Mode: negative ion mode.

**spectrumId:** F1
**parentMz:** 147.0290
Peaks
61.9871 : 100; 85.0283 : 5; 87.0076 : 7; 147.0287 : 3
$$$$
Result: Composition C5H7O5-; not identified further. Much of the strong signal is not assigned to this ion. The spectrum may be mixed. RT = 9.7 min CE 30.

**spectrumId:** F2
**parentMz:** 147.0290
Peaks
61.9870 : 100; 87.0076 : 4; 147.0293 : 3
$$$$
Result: Tentative composition C5H7O5-. Another ion of the same compound would help confirm this. Much of the strong signal is not assigned to this ion. The spectrum may be mixed. RT = 9.7 min CE 30.

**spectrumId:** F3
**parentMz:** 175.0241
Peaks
59.0125 : 18 [C2H3O2-]; 71.0126 : 33 [C3H3O2-]; 72.9916 : 3; 85.0285 : 3
85.0644 : 4; 87.0075 : 31 [C3H3O3- (loss of C3H4O3)]; 113.0595 : 4; 115.0026 : 84 [C4H3O4- (loss of C2H4O2)]
115.0390 : 12; 118.9653 : 14; 140.9479 : 2; 146.9603 : 100
175.0242 : 34 [C6H7O6- precursor]
$$$$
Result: Composition C6H7O6-; not identified further. RT = 9.7 min CE 30.

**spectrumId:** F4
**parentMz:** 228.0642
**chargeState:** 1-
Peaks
78.9579 : 70 [O3P- metaphosphate]; 99.9246 : 11; 115.9195 : 3; 116.9272 : 3
122.9846 : 4; 141.9344 : 3; 168.0423 : 100 [C4H11NO4P- (loss of C2H4O2)]
$$$$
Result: [M+HCOO]- of C5H14NO4P, probably Phosphocholine, C[N+](C)(C)CCOP(=O)([O-])O. RT = 9.6 min CE 30.
Chance of each structure: Phosphocholine, C[N+](C)(C)CCOP(=O)([O-])O as [M+HCOO]-: 0.88; Demanyl phosphate, CN(C)CCOP(=O)(O)O as [M+CH3COO]-: 0.03; none of these: 0.09

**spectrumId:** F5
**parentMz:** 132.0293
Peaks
71.0126 : 13 [C3H3O2- (loss of CH3NO2)]; 88.0392 : 100 [C3H6NO2- (loss of CO2)]; 114.0183 : 4; 115.0027 : 28 [C4H3O4- (loss of NH3)]
132.0291 : 29 [C4H6NO4- precursor]
$$$$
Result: [M-H]- of C4H7NO4; best candidate, uncertain: Aspartic acid, NC(CC(=O)O)C(=O)O. RT = 9.7 min CE 30.
Chance of each structure for C4H7NO4 [M-H]-: Aspartic acid, NC(CC(=O)O)C(=O)O: 0.55; none of these: 0.45

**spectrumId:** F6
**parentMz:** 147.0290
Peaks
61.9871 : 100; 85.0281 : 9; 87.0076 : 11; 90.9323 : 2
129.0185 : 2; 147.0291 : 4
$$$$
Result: Composition C5H7O5-; not identified further. Much of the strong signal is not assigned to this ion. The spectrum may be mixed. RT = 9.8 min CE 30.

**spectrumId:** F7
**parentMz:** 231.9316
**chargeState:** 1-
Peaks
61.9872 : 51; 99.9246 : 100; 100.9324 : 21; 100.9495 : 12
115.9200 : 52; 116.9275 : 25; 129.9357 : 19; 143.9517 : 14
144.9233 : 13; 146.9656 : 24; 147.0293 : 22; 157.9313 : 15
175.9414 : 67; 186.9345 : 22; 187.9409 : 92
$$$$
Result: Likely inorganic or metal-containing ion. RT = 9.6 min CE 30.

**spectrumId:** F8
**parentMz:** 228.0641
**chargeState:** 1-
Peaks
78.9579 : 76 [O3P- metaphosphate]; 85.9050 : 4; 95.9483 : 4; 96.0080 : 7 [C4H2NO2-]
96.9683 : 5 [H2O4P- dihydrogen phosphate]; 99.9245 : 18; 107.9252 : 16; 113.0346 : 22
114.0185 : 9 [C4H4NO3-]; 115.9195 : 5; 143.0161 : 6; 167.0462 : 4 [C5H12O4P- (loss of CH3NO2)]
168.0425 : 100 [C4H11NO4P- (loss of C2H4O2)]; 183.9186 : 4; 219.0734 : 6; 219.0936 : 6
228.0677 : 6
$$$$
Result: [M+HCOO]- of C5H14NO4P, probably Phosphocholine, C[N+](C)(C)CCOP(=O)([O-])O. RT = 9.8 min CE 30.
Chance of each structure: Phosphocholine, C[N+](C)(C)CCOP(=O)([O-])O as [M+HCOO]-: 0.84; Demanyl phosphate, CN(C)CCOP(=O)(O)O as [M+CH3COO]-: 0.03; none of these: 0.13

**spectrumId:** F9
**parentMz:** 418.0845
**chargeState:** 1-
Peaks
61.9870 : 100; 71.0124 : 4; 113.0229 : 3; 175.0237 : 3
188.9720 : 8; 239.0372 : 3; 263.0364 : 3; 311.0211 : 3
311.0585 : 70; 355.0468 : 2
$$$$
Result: Candidate ion formulas, none certain: C16H20NO10S- (score 0.09, explains 96%). RT = 9.8 min CE 30.

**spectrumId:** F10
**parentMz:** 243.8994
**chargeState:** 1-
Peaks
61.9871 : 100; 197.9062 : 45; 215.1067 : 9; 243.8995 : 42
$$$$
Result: Likely inorganic or metal-containing ion. RT = 9.8 min CE 30.

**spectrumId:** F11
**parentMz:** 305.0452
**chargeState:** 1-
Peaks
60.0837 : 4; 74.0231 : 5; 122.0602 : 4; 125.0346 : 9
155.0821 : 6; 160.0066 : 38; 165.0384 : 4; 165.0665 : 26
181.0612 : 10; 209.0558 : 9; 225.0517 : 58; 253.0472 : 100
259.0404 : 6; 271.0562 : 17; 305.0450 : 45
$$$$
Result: Tentative composition C10H13N2O7S-. RT = 9.7 min CE 30.

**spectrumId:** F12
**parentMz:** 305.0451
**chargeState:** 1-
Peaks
74.0234 : 18 [C2H4NO2-]; 87.0556 : 4 [C3H7N2O-]; 96.0438 : 6 [C5H6NO-]; 97.0396 : 7 [C4H5N2O-]
99.0555 : 8 [C4H7N2O-]; 100.0026 : 8 [C3H2NO3-]; 108.0443 : 8 [C6H6NO-]; 112.0394 : 5 [C5H6NO2-]
112.0753 : 7 [C6H10NO-]; 116.0164 : 7 [C4H6NOS-]; 124.0394 : 7 [C6H6NO2-]; 125.0345 : 24 [C5H5N2O2-]
127.0505 : 6 [C5H7N2O2-]; 137.0707 : 19 [C7H9N2O-]; 140.0704 : 4 [C7H10NO2-]; 143.0450 : 7 [C5H7N2O3-]
155.0816 : 26 [C7H11N2O2-]; 160.0067 : 51 [C5H6NO3S-]; 165.0658 : 40 [C8H9N2O2-]; 178.0142 : 7
181.0609 : 20 [C8H9N2O3-]; 183.0767 : 16 [C8H11N2O3-]; 209.0568 : 20; 225.0521 : 76
253.0467 : 100; 259.0388 : 7 [C9H11N2O5S- (loss of CH2O2)]; 271.0565 : 10 [C10H11N2O7- (loss of H2S)]; 305.0448 : 40 [C10H13N2O7S- precursor]
$$$$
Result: Tentative composition C10H13N2O7S-. RT = 9.8 min CE 30.

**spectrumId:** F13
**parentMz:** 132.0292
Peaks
63.0636 : 3; 71.0125 : 11 [C3H3O2- (loss of CH3NO2)]; 88.0392 : 100 [C3H6NO2- (loss of CO2)]; 114.0186 : 4 [C4H4NO3- (loss of H2O)]
115.0026 : 27 [C4H3O4- (loss of NH3)]; 132.0291 : 40 [C4H6NO4- precursor]
$$$$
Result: [M-H]- of C4H7NO4; best candidate, uncertain: Aspartic acid, NC(CC(=O)O)C(=O)O. Likely class: Carboxylic acids and derivatives. RT = 9.8 min CE 30.
Chance of each structure for C4H7NO4 [M-H]-: Aspartic acid, NC(CC(=O)O)C(=O)O: 0.55; none of these: 0.45

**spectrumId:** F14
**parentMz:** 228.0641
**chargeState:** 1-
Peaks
56.9840 : 3; 71.0816 : 4; 78.9578 : 63 [O3P- metaphosphate]; 99.9246 : 5
122.9838 : 4; 168.0423 : 100 [C4H11NO4P- (loss of C2H4O2)]; 228.0678 : 3
$$$$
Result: [M+HCOO]- of C5H14NO4P, probably Phosphocholine, C[N+](C)(C)CCOP(=O)([O-])O. RT = 9.7 min CE 30.
Chance of each structure: Phosphocholine, C[N+](C)(C)CCOP(=O)([O-])O as [M+HCOO]-: 0.88; Demanyl phosphate, CN(C)CCOP(=O)(O)O as [M+CH3COO]-: 0.03; none of these: 0.09

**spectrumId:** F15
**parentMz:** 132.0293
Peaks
71.0126 : 19 [C3H3O2- (loss of CH3NO2)]; 88.0392 : 100 [C3H6NO2- (loss of CO2)]; 114.0183 : 6 [C4H4NO3- (loss of H2O)]; 115.0025 : 28 [C4H3O4- (loss of NH3)]
132.0291 : 35 [C4H6NO4- precursor]
$$$$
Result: [M-H]- of C4H7NO4; best candidate, uncertain: Aspartic acid, NC(CC(=O)O)C(=O)O. Likely class: Carboxylic acids and derivatives. RT = 9.7 min CE 30.
Chance of each structure for C4H7NO4 [M-H]-: Aspartic acid, NC(CC(=O)O)C(=O)O: 0.55; none of these: 0.45

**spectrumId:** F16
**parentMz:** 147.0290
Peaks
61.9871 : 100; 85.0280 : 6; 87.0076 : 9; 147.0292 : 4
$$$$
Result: Composition C5H7O5-; not identified further. Much of the strong signal is not assigned to this ion. The spectrum may be mixed. RT = 9.6 min CE 30.

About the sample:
Organism or sample type: Arabidopsis thaliana
Instrument: Thermo Q Exactive HF hybrid Orbitrap
Preparation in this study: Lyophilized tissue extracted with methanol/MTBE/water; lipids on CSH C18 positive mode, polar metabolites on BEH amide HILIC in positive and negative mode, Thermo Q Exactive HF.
Method: HILIC amide, negative mode
Material: plant tissue
Title: Arabidopsis Nit1 knockout metabolomics
